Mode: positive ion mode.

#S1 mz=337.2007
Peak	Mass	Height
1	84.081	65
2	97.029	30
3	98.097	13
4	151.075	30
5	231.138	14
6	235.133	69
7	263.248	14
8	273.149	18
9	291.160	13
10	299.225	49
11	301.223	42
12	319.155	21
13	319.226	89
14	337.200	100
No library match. Formula: undetermined. Losses from the precursor: C2H6O to 291.160. Low-mass fragments fit 98.097 C6H12N+, 97.029 C5H5O2+, 84.081 C5H10N+. Commonly read as 84.081 (lysine or pipecolate immonium), though other structures fit. Retention time: 7.4 min.

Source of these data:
Source given for the study: environmental samples
MS platform: Q Exactive
Preparation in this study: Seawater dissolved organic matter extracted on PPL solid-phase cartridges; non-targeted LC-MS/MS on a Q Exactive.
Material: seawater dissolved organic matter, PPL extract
Extract: PPL solid-phase extraction
Setting: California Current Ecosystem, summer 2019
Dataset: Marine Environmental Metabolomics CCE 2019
